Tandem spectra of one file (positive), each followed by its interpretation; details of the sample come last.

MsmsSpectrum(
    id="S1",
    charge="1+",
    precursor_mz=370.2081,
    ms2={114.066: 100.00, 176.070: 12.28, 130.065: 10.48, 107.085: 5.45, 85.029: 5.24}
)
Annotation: Fragments with one fitting formula: 130.065 C9H8N+, 114.066 C4H8N3O+, 107.085 C8H11+, 85.029 C4H5O2+. Tentative formulas, best first: C16H28N5O5+ (73% of fragment height). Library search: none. RT 159 s.

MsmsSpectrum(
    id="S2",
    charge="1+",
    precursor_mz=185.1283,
    ms2={126.091: (100.00, "C7H12NO+ (loss of C2H5NO)"), 84.960: 31.42, 125.107: (26.95, "C7H13N2+ (loss of C2H4O2)"), 185.128: (19.42, "precursor"), 163.003: 18.77, 135.008: 14.59, 143.118: (13.57, "C7H15N2O+ (loss of C2H2O)"), 107.085: (10.60, "C8H11+ (loss of CH6N2O2)"), 116.997: 9.52, 102.970: 8.89, 98.060: (8.67, "C5H8NO+ (loss of C4H9NO)"), 121.101: 7.43, 100.076: (7.22, "C5H10NO+ (loss of C4H7NO)"), 98.986: 6.13}
)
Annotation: Likely formula C9H16N2O2 ([M+H]+, ion C9H17N2O2+). RT 160 s.
Possible structures for C9H16N2O2 [M+H]+ (probability): N-[3-(2-oxopyrrolidin-1-yl)propyl]acetamide, CC(=O)NCCCN1CCCC1=O: 0.46; other: 0.54

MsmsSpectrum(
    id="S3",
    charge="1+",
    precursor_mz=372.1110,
    ms2={292.154: (100.00, "C16H22NO4+ (loss of SO3)"), 102.091: (69.82, "C5H12NO+"), 195.099: 63.62, 203.070: (46.80, "C12H11O3+"), 123.044: (46.73, "C7H7O2+"), 84.081: (24.98, "C5H10N+"), 203.001: (19.30, "C7H7O5S+"), 372.110: (18.31, "precursor"), 191.070: (17.47, "C11H11O3+"), 197.116: (17.25, "C11H17O3+"), 143.094: 15.14, 274.143: (12.71, "C16H20NO3+ (loss of H2O4S)"), 196.102: 10.47, 195.136: 9.66}
)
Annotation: Likely formula C16H21NO7S ([M+H]+, ion C16H22NO7S+). RT 162 s.
Possible structures for C16H21NO7S [M+H]+ (probability): O=C(CCC=Cc1ccc(O)c(OS(=O)(=O)O)c1)N1CCC(O)CC1: 0.40; other: 0.60

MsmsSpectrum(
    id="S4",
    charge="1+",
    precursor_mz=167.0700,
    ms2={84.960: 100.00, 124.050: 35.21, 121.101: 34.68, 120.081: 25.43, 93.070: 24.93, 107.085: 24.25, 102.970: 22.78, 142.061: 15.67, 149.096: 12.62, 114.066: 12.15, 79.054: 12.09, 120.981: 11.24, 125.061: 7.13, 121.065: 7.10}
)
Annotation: Precursor loses C2H2O3 to 93.070. Fragments with one fitting formula: 124.050 C5H6N3O+, 121.065 C8H9O+, 114.066 C4H8N3O+, 107.085 C8H11+, 93.070 C7H9+, 79.054 C6H7+. Formula: undetermined. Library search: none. RT 162 s.

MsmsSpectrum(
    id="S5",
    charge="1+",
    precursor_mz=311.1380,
    ms2={130.065: (100.00, "C9H8N+"), 188.070: (36.55, "C11H10NO2+"), 294.112: (33.74, "C18H16NO3+ (loss of NH3)"), 107.049: (29.08, "C7H7O+"), 234.091: (19.23, "C16H12NO+ (loss of C2H7NO2)"), 205.097: (11.15, "C11H13N2O2+"), 146.060: (6.88, "C9H8NO+"), 200.070: (4.70, "C12H10NO2+"), 295.115: 4.25}
)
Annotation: [M+H]+ of C18H18N2O3; a weak lead is O=C(O)C(Cc1c[nH]c2ccccc12)NCc1ccc(O)cc1 or something close to it. RT 162 s.
Possible structures for C18H18N2O3 [M+H]+ (probability): O=C(O)C(Cc1c[nH]c2ccccc12)NCc1ccc(O)cc1: 0.31; other: 0.69

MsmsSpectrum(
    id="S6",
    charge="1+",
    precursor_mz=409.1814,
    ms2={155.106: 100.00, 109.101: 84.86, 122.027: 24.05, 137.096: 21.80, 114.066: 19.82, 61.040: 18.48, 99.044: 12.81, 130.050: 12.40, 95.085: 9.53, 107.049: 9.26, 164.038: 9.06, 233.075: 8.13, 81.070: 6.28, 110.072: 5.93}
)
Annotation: Fragments with one fitting formula: 155.106 C9H15O2+, 137.096 C9H13O+, 130.050 C5H8NO3+, 114.066 C4H8N3O+, 109.101 C8H13+, 107.049 C7H7O+, 99.044 C5H7O2+, 95.085 C7H11+, 81.070 C6H9+. Formula: undetermined. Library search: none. RT 163 s.

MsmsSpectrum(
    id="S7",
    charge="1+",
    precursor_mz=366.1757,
    ms2={155.107: (100.00, "C9H15O2+"), 109.101: (92.09, "C8H13+"), 137.096: (25.46, "C9H13O+"), 99.044: (12.37, "C5H7O2+"), 107.049: (12.04, "C7H7O+"), 95.085: (11.33, "C7H11+"), 81.070: (10.06, "C6H9+"), 283.048: 8.28, 137.132: (8.12, "C10H17+"), 260.107: 6.62, 99.080: (5.80, "C6H11O+"), 101.017: 5.49}
)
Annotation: Likely formula C15H24O9 ([M+NH4]+, ion C15H28NO9+). RT 163 s.

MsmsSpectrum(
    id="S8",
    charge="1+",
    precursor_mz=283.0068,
    ms2={265.981: (100.00, "C11H9BrNO2+ (loss of NH3)"), 223.970: (90.72, "C9H7BrNO+ (loss of C2H5NO)"), 61.040: 40.33, 143.073: (18.58, "C10H9N+•"), 117.057: (16.54, "C8H7N+•"), 116.070: (11.90, "C5H10NO2+"), 137.060: (10.22, "C8H9O2+"), 109.065: (10.14, "C7H9O+"), 130.050: 7.79, 70.065: (7.03, "C4H8N+"), 167.081: (6.10, "C8H11N2O2+")}
)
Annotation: [M+H]+ of C11H11BrN2O2; a weak lead is 5-Bromo-tryptophan, NC(Cc1c[nH]c2ccc(Br)cc12)C(=O)O or something close to it. Likely class: Indoles and derivatives. RT 164 s.
Possible structures for C11H11BrN2O2 [M+H]+ (probability): 5-Bromo-tryptophan, NC(Cc1c[nH]c2ccc(Br)cc12)C(=O)O: 0.21; 2-amino-3-(6-bromo-1H-indol-3-yl)propanoic acid, NC(Cc1c[nH]c2cc(Br)ccc12)C(=O)O: 0.18; other: 0.61

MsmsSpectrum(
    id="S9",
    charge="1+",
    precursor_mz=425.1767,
    ms2={61.040: 100.00, 189.112: (83.69, "C9H17O4+"), 249.146: (72.46, "C13H22NaO3+"), 143.107: (70.65, "C8H15O2+"), 171.102: (44.34, "C9H15O3+"), 97.101: (40.45, "C7H13+"), 125.096: (21.72, "C8H13O+"), 425.181: (20.91, "precursor"), 130.050: 13.11, 249.109: (10.97, "C12H18NaO4+"), 114.066: 9.88, 215.128: (7.03, "C11H19O4+"), 195.137: (6.32, "C12H19O2+"), 250.150: 6.07}
)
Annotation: Likely formula C19H30O9 ([M+Na]+, ion C19H30NaO9+). This ion alone may not settle the call. RT 164 s.

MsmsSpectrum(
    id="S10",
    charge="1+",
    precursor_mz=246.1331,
    ms2={130.050: (100.00, "C5H8NO3+"), 163.003: 88.57, 148.060: (79.00, "C5H10NO4+ (loss of C6H10O)"), 84.044: (43.09, "C4H6NO+"), 102.055: (29.64, "C4H8NO2+"), 144.992: 29.05, 71.086: (22.52, "C5H11+"), 84.960: 21.79, 117.070: (16.39, "C9H9+"), 99.080: (16.15, "C6H11O+"), 91.054: (12.96, "C7H7+"), 86.096: (11.21, "C5H12N+"), 181.013: 11.04, 135.008: 10.25}
)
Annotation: [M+H]+ of C11H19NO5; best candidate, uncertain: Glu-C6:0, CCCCCC(=O)NC(CCC(=O)O)C(=O)O. RT 164 s.
Possible structures for C11H19NO5 [M+H]+ (probability): Glu-C6:0, CCCCCC(=O)NC(CCC(=O)O)C(=O)O: 0.57; other: 0.43

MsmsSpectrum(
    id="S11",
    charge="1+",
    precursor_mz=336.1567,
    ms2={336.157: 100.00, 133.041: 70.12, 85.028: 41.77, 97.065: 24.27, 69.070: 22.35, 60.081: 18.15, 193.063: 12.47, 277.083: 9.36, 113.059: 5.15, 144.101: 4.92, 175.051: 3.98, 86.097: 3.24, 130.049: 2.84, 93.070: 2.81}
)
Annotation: Precursor loses C3H9N to 277.083. Tentative formulas, best first: C14H27NO6P+ (94% of fragment height). If right, neutral C14H26NO6P, [M+H]+. If C14H27NO6P+: fragment formulas: 277.083 C11H18O6P+, 193.063 C7H14O4P+, 175.051 C7H12O3P+, 144.101 C7H14NO2+, 130.049 C5H8NO3+, 113.059 C6H9O2+, 97.065 C6H9O+, 93.070 C7H9+, 86.097 C5H12N+, 85.028 C4H5O2+, 69.070 C5H9+, 60.081 C3H10N+. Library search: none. RT 165 s.

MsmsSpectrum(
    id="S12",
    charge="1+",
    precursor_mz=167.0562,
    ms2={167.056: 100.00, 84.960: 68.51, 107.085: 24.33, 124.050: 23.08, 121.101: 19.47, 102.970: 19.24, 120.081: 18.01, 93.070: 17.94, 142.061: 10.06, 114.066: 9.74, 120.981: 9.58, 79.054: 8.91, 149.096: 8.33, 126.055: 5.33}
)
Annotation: Likely formula C6H6N4O2 ([M+H]+, ion C6H7N4O2+). Some main peaks are unassigned, so the spectrum may be mixed. RT 165 s.

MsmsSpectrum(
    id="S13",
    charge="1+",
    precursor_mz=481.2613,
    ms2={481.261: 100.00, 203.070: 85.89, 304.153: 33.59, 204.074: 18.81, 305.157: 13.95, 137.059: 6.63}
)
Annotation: Best ion formula, uncertain: C25H38NO8+. What was isolated is the M+1 isotope of that ion. RT 165 s.

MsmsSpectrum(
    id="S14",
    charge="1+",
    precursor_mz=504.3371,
    ms2={89.060: (100.00, "C4H9O2+"), 133.086: (87.79, "C6H13O3+"), 177.112: (24.73, "C8H17O4+"), 103.039: (18.35, "C4H7O3+"), 102.091: 14.93, 459.280: (13.50, "C20H43O11+ (loss of C2H7N)"), 87.044: (8.57, "C4H7O2+"), 504.337: (6.14, "precursor")}
)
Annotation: [M+NH4]+ of C22H46O11; best candidate, uncertain: CCOCCOCCOCCOCCOCCOCCOCCOCCOCCOCCO. RT 166 s.
Possible structures for C22H46O11 [M+NH4]+ (probability): CCOCCOCCOCCOCCOCCOCCOCCOCCOCCOCCO: 0.62; OCCOCCOCCOCCOCCCCOCCOCCOCCOCCOCCO: 0.03; other: 0.35

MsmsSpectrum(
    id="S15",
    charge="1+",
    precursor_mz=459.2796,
    ms2={89.060: (100.00, "C4H9O2+"), 133.086: (52.64, "C6H13O3+"), 99.044: (47.68, "C5H7O2+"), 246.133: 26.25, 61.040: 19.20, 103.039: (12.93, "C4H7O3+"), 177.112: (11.18, "C8H17O4+"), 117.054: (11.01, "C5H9O3+"), 87.044: (9.76, "C4H7O2+"), 123.117: (8.42, "C9H15+"), 249.112: (7.87, "C14H17O4+"), 241.074: 6.84, 297.113: 5.83}
)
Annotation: [M+H]+ of C20H42O11, probably decaethylene glycol, OCCOCCOCCOCCOCCOCCOCCOCCOCCOCCO. RT 166 s.
Possible structures for C20H42O11 [M+H]+ (probability): decaethylene glycol, OCCOCCOCCOCCOCCOCCOCCOCCOCCOCCO: 0.73; other: 0.27

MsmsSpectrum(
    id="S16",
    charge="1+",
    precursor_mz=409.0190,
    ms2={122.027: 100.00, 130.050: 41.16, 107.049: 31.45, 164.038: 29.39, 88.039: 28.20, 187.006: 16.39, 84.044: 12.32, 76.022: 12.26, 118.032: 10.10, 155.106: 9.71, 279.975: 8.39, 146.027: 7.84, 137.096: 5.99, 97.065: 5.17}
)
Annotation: Fragments with one fitting formula: 155.106 C9H15O2+, 130.050 C5H8NO3+, 107.049 C7H7O+, 97.065 C6H9O+, 88.039 C3H6NO2+, 84.044 C4H6NO+. Formula: undetermined. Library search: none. RT 166 s.

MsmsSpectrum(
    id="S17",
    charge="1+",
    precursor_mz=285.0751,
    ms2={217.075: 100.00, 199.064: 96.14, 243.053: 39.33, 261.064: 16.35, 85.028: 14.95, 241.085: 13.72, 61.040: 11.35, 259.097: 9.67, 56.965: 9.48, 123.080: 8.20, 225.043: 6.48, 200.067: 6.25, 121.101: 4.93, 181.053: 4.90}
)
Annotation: Reads as metal adduct ion. RT 166 s.

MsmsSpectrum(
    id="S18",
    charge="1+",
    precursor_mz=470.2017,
    ms2={294.169: (100.00, "C16H24NO4+"), 276.159: (64.84, "C16H22NO3+"), 102.091: (63.43, "C5H12NO+"), 86.096: (40.53, "C5H12N+"), 84.081: (35.79, "C5H10N+"), 452.190: (21.20, "C22H30NO9+ (loss of H2O)"), 293.172: 14.21, 122.027: 12.10, 164.038: 10.95, 85.028: (9.52, "C4H5O2+"), 130.050: (8.36, "C5H8NO3+"), 149.060: (8.32, "C9H9O2+"), 112.075: (7.52, "C6H10NO+"), 193.085: (6.81, "C11H13O3+")}
)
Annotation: Best ion formula, uncertain: C22H32NO10+. RT 167 s.

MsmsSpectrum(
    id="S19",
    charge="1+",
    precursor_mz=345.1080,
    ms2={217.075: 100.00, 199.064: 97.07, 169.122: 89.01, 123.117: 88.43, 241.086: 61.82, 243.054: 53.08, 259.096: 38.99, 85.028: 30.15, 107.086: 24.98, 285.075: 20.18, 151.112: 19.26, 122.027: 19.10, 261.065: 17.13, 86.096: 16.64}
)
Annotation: Fragments with one fitting formula: 123.117 C9H15+, 107.086 C8H11+, 86.096 C5H12N+, 85.028 C4H5O2+. Possible markers: 86.096 (leucine or isoleucine immonium). Formula: undetermined. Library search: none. RT 167 s.

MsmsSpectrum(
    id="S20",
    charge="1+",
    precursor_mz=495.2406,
    ms2={495.241: (100.00, "precursor"), 437.236: (18.01, "C18H38NaO10+ (loss of C2H2O2)"), 141.018: (2.07, "C6H5O4+"), 302.138: 1.77, 189.164: (0.83, "C14H21+"), 319.200: 0.77}
)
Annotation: Best ion formula, uncertain: C20H40NaO12+. A better scan would help confirm this. RT 167 s.

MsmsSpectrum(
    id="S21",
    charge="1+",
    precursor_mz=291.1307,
    ms2={291.131: (100.00, "precursor"), 169.058: (14.38, "C5H10N2NaO3+"), 274.104: (14.28, "C13H17NNaO4+ (loss of NH3)"), 152.032: (13.33, "C5H7NNaO3+"), 151.048: (12.98, "C5H8N2NaO2+"), 202.107: (4.38, "C9H16NO4+ (loss of C4H4NNa)"), 128.071: (4.13, "C6H10NO2+"), 143.094: 3.65, 123.117: (3.49, "C9H15+"), 103.058: 3.21, 123.053: (3.01, "C4H8N2NaO+"), 102.091: (2.87, "C5H12NO+"), 81.070: (2.82, "C6H9+"), 122.027: 2.81}
)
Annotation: Likely formula C13H20N2O4 ([M+Na]+, ion C13H20N2NaO4+). RT 168 s.

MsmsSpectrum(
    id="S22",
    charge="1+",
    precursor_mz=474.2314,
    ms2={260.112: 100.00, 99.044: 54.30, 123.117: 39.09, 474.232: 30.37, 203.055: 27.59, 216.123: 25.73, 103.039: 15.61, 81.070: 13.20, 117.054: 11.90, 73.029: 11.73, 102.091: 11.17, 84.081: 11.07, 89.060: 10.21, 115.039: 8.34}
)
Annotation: Fragments with one fitting formula: 123.117 C9H15+, 117.054 C5H9O3+, 115.039 C5H7O3+, 103.039 C4H7O3+, 102.091 C5H12NO+, 99.044 C5H7O2+, 89.060 C4H9O2+, 84.081 C5H10N+, 81.070 C6H9+, 73.029 C3H5O2+. Tentative formulas, best first: C22H36NO10+ (97% of fragment height). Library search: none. RT 168 s.

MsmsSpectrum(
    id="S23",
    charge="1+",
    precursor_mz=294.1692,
    ms2={102.091: (100.00, "C5H12NO+"), 294.170: (67.68, "precursor"), 85.028: (45.70, "C4H5O2+"), 84.081: (45.61, "C5H10N+"), 149.060: (16.43, "C9H9O2+"), 193.086: (11.38, "C11H13O3+"), 105.070: (6.43, "C8H9+"), 196.094: 5.08, 276.158: (4.64, "C16H22NO3+ (loss of H2O)"), 235.096: (4.51, "C13H15O4+ (loss of C3H9N)"), 138.052: 4.21, 60.081: (4.05, "C3H10N+")}
)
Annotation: Ion formula C16H24NO4+; adduct and structure open. A better scan would help confirm this. RT 168 s.

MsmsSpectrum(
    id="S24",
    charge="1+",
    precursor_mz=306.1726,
    ms2={145.068: (100.00, "C7H13OS+"), 85.028: (82.03, "C4H5O2+"), 306.172: (73.78, "precursor"), 69.070: (22.16, "C5H9+"), 247.100: (21.67, "C11H19O4S+ (loss of C3H9N)"), 115.075: (21.06, "C6H11O2+"), 130.086: (16.27, "C6H12NO2+"), 61.011: (14.17, "C2H5S+"), 167.107: (13.76, "C10H15O2+"), 60.081: (13.10, "C3H10N+"), 122.027: (12.60, "C3H8NO2S+"), 199.096: (10.97, "C10H15O4+"), 97.065: (9.28, "C6H9O+"), 99.080: (8.48, "C6H11O+")}
)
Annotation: Likely formula C14H27NO4S ([M+H]+, ion C14H28NO4S+). RT 169 s.
Possible structures for C14H27NO4S [M+H]+ (probability): CSCCCCCC(=O)OC(CC(=O)[O-])C[N+](C)(C)C (in silico): 0.21; other: 0.79

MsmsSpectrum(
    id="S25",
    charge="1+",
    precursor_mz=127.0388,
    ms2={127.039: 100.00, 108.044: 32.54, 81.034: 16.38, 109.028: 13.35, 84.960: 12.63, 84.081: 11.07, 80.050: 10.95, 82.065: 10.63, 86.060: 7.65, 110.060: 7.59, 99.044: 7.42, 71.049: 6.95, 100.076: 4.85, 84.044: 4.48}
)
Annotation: Precursor loses H2O to 109.028, CO to 99.044, CH2O2 to 81.034. Fragments with one fitting formula: 109.028 C6H5O2+, 99.044 C5H7O2+, 81.034 C5H5O+, 71.049 C4H7O+. Formula: undetermined. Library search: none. RT 169 s.

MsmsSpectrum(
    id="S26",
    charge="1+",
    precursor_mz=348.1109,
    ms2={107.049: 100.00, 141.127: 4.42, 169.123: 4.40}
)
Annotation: Tentative formulas, best first: C14H22NO7S+ (92% of fragment height); C17H19ClN3O3+ (94% of fragment height). If C14H22NO7S+: fragment formulas: 169.123 C10H17O2+, 141.127 C9H17O+, 107.049 C7H7O+. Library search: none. RT 170 s.

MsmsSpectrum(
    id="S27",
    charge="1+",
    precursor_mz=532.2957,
    ms2={103.039: (100.00, "C4H7O3+"), 277.106: (37.30, "C15H17O5+"), 61.040: 29.64, 231.101: (24.37, "C14H15O3+"), 278.111: 21.00, 187.111: (15.11, "C13H15O+"), 232.104: 12.16, 89.060: (11.49, "C4H9O2+"), 259.097: (10.31, "C15H15O4+"), 430.083: 10.16, 147.065: (10.05, "C6H11O4+"), 188.115: 5.10, 350.125: 4.78, 103.075: (4.76, "C5H11O2+")}
)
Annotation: Best ion formula, uncertain: C22H46NO13+. RT 170 s.
Possible structures for C22H42O13 [M+NH4]+ (probability): COC(=O)COCCOCCOCCOCCOCCOCCOCCOCCOCC(=O)OC: 0.15; CCOC(=O)COCCOCCOCCOCCOCCOCCOCCOCCOCC(=O)O (in silico): 0.06; other: 0.79

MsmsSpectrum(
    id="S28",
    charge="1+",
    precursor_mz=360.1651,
    ms2={201.123: 100.00, 86.096: 80.37, 149.096: (44.31, "C10H13O+"), 141.018: (24.30, "C6H5O4+"), 229.118: 13.87, 155.118: 8.42, 183.113: 8.34, 132.102: 7.67, 131.085: (6.60, "C10H11+"), 184.097: (5.50, "C9H14NO3+"), 159.029: (5.43, "C6H7O5+"), 85.028: (4.87, "C4H5O2+"), 202.127: 4.71, 273.123: 4.61}
)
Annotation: Ion formula C16H26NO8+; adduct and structure open. A better scan would help confirm this. RT 171 s.

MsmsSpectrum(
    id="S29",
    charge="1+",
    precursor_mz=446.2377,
    ms2={217.159: (100.00, "C15H21O+"), 103.039: (80.08, "C4H7O3+"), 199.148: (77.98, "C15H19+"), 157.101: (51.51, "C12H13+"), 89.060: (48.29, "C4H9O2+"), 61.040: 46.73, 159.117: (39.38, "C12H15+"), 235.169: (36.74, "C15H23O2+"), 133.086: (30.71, "C6H13O3+"), 87.044: (26.86, "C4H7O2+"), 143.086: (26.34, "C11H11+"), 147.117: (25.37, "C11H15+"), 171.117: (24.40, "C13H15+"), 145.101: (22.53, "C11H13+")}
)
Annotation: Likely formula C21H32O9 ([M+NH4]+, ion C21H36NO9+). RT 171 s.

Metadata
Source: Homo sapiens
Acquired on: Q Exactive
Preparation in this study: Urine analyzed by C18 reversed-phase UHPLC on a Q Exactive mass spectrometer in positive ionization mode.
Sample metadata: material: urine; clinical group: type 1 diabetes; method: C18 RP-UHPLC positive mode, Q Exactive
Data set: SEED Grants - - Urine
Accession: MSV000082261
